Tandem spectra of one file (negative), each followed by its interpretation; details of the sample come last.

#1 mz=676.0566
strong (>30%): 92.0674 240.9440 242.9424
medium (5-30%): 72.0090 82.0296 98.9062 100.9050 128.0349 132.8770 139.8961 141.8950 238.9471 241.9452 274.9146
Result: Likely inorganic or metal-containing ion. Confidence 0.65. Retention time: 1039 s. Energy setting: 77.

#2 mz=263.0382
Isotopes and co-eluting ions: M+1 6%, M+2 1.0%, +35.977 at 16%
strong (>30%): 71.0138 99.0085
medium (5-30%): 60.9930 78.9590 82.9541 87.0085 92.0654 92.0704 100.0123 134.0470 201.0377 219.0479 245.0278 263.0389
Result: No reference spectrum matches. Formula candidates: C13H11O4S-, score 0.25. Losses from the precursor: H2O to 245.0278, CO2 to 219.0479. Retention time: 1033 s. Energy setting: 77.

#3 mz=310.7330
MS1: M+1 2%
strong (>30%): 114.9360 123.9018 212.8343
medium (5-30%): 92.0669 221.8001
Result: Likely inorganic or metal-containing ion. Confidence 0.80. Retention time: 1037 s. Energy setting: 77.

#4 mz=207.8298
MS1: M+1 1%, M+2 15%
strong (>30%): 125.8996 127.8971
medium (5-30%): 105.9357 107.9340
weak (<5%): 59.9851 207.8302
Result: Likely inorganic or metal-containing ion. Confidence 0.80. Retention time: 1033 s. Energy setting: 77.

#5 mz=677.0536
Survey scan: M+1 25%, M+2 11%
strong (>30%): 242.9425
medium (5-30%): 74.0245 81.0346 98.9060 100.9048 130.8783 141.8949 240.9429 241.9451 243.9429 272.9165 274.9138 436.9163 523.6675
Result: Likely inorganic or metal-containing ion. Confidence 0.65. Retention time: 1035 s. Energy setting: 77.

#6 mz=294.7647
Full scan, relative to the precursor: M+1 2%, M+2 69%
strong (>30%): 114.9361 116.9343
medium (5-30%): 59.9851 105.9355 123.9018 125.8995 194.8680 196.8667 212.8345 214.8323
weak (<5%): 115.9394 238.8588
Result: Likely inorganic or metal-containing ion. Confidence 0.80. Retention time: 1053 s. Energy setting: 77.

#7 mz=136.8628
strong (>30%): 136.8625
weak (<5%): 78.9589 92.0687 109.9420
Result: Likely inorganic or metal-containing ion. Confidence 0.80. Retention time: 1047 s. Energy setting: 77.

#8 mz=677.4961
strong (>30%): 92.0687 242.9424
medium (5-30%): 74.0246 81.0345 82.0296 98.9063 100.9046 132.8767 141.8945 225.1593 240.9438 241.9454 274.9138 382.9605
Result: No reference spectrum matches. Formula: undetermined. The spectrum may be mixed. Retention time: 1038 s. Energy setting: 77.

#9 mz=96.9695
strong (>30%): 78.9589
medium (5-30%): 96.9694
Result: Likely inorganic or metal-containing ion. Confidence 0.65. Retention time: 1031 s. Energy setting: 77.

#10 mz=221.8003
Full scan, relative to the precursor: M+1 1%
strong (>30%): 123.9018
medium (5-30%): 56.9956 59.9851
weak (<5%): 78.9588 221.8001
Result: Likely inorganic or metal-containing ion. Confidence 0.80. Retention time: 1053 s. Energy setting: 77.

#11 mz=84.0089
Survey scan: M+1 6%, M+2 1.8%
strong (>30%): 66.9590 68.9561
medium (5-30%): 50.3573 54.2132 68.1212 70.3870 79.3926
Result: Tentative composition C3H2NO2-. Retention time: 1040 s. Energy setting: 77.

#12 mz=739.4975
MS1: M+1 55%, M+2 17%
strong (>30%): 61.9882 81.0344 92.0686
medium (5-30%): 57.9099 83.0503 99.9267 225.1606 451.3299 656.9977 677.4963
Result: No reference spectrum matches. Formula: undetermined. Retention time: 1038 s. Energy setting: 77.

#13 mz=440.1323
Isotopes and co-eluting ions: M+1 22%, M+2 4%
strong (>30%): 66.0096 132.0439 [C6H4N4-•] 175.0497 [C7H5N5O-•] 207.0395 [C7H5N5O3-•] 311.0895 [C14H11N6O3-]
medium (5-30%): 78.9588 92.0502 [C6H6N-] 128.0351 [C5H6NO3-] 136.0402 [C7H6NO2-] 141.0785 [C5H9N4O-] 203.0827 [C11H11N2O2-] 293.0766 [C13H13N2O6-] 343.7179 396.1418 [C18H18N7O4- loss of CO2]
Result: Likely folic acid, Nc1nc(=O)c2nc(CNc3ccc(C(=O)NC(CCC(=O)O)C(=O)O)cc3)cnc2[nH]1 (C19H19N7O6, [M-H]-). Confidence 0.74. Retention time: 1027 s. Energy setting: 77.
Candidates for C19H19N7O6 [M-H]-, with the chance of each: folic acid, Nc1nc(=O)c2nc(CNc3ccc(C(=O)NC(CCC(=O)O)C(=O)O)cc3)cnc2[nH]1, p=74% | Nc1nc2ncc(CNc3ccc(C(=O)C(CC(N)C(=O)O)C(=O)O)cc3)nc2c(=O)[nH]1, p=9% | Nc1nc2nc(CNc3ccc(C(=O)NC(CCC(=O)O)C(=O)O)cc3)cnc2c(=O)[nH]1, p=3% | other, p=14%

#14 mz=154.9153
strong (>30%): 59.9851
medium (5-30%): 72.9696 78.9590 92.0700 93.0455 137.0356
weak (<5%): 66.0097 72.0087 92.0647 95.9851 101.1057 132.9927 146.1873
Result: Likely inorganic or metal-containing ion. Confidence 0.80. Retention time: 1056 s. Energy setting: 77.

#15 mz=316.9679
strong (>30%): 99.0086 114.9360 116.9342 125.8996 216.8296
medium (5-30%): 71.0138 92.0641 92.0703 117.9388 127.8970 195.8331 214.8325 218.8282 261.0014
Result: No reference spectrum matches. Formula: undetermined. The spectrum may be mixed. Retention time: 1038 s. Energy setting: 77.

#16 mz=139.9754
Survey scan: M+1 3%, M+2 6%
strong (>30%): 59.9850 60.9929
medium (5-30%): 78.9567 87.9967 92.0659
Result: Tentative composition CH3NO5P-. Retention time: 1055 s. Energy setting: 77.

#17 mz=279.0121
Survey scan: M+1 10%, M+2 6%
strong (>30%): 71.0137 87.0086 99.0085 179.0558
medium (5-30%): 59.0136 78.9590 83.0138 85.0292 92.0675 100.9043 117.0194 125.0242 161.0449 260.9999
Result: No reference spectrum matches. Formula: undetermined. Retention time: 1037 s. Energy setting: 77.

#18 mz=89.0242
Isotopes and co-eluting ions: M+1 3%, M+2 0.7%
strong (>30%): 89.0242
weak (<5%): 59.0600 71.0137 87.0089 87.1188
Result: [M-H]- of C3H6O3; a weak lead is Dihydroxyacetone, O=C(CO)CO or something close to it. Retention time: 1035 s. Energy setting: 77.

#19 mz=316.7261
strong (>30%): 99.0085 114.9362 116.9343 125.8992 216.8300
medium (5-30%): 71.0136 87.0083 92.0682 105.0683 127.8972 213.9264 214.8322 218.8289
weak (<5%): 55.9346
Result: Likely inorganic or metal-containing ion. Confidence 0.80. The spectrum may be mixed. Retention time: 1038 s. Energy setting: 77.

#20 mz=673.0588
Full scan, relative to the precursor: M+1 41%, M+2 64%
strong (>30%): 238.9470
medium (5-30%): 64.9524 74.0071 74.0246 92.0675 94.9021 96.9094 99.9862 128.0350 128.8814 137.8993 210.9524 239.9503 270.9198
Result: Likely inorganic or metal-containing ion. Confidence 0.65. Retention time: 1035 s. Energy setting: 77.

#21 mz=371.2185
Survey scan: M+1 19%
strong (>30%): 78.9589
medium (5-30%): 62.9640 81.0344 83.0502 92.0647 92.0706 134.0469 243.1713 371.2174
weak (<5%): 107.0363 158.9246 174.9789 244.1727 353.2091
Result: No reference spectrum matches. Formula: undetermined. Retention time: 1045 s. Energy setting: 77.

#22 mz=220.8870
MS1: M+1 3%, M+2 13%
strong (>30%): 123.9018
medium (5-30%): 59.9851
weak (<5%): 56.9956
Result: Likely inorganic or metal-containing ion. Confidence 0.80. Retention time: 1037 s. Energy setting: 77.

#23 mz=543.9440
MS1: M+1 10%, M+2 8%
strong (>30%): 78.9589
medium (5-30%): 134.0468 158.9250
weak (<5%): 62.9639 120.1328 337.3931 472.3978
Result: Likely inorganic or metal-containing ion. Confidence 0.80. Retention time: 1043 s. Energy setting: 77.

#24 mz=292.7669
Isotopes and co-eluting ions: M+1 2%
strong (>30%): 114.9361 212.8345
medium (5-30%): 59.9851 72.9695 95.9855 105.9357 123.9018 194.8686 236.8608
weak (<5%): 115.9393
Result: Likely inorganic or metal-containing ion. Confidence 0.80. Retention time: 1053 s. Energy setting: 77.

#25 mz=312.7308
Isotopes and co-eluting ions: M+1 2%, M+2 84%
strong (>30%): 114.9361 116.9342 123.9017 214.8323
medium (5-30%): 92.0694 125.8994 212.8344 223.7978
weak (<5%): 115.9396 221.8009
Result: Likely inorganic or metal-containing ion. Confidence 0.80. Retention time: 1057 s. Energy setting: 77.

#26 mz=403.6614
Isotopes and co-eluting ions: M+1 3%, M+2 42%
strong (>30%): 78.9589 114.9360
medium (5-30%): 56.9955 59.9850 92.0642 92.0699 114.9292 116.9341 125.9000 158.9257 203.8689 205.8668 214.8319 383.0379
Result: Likely inorganic or metal-containing ion. Confidence 0.80. Retention time: 1027 s. Energy setting: 77.

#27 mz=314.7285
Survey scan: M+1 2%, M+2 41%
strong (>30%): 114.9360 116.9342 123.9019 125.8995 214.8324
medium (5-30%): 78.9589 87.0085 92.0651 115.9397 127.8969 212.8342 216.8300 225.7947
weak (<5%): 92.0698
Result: Likely inorganic or metal-containing ion. Confidence 0.80. Retention time: 1033 s. Energy setting: 77.

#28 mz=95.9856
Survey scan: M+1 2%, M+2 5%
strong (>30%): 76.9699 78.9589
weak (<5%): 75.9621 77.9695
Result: Likely inorganic or metal-containing ion. Confidence 0.80. Retention time: 1036 s. Energy setting: 77.

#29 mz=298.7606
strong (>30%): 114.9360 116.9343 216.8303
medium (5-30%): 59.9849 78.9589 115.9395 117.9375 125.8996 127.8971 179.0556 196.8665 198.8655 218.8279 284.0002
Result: Likely inorganic or metal-containing ion. Confidence 0.80. Retention time: 1030 s. Energy setting: 77.

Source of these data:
Acquired on: Thermo Q Exactive Orbitrap
Study design: Ovarian cancer cell lines OVCAR-5 and CaOV3 and their carboplatin-resistant derivatives were compared by untargeted metabolomics to find features of chemoresistance. Media-only controls, extraction blanks and pooled QCs were also run.
This injection: run type: pooled QC; method: MS/MS negative mode; chromatography: HILIC; SeQuant ZIC-pHILIC (150 x 4.2 mm, 5 um); material: Cultured cells
Project: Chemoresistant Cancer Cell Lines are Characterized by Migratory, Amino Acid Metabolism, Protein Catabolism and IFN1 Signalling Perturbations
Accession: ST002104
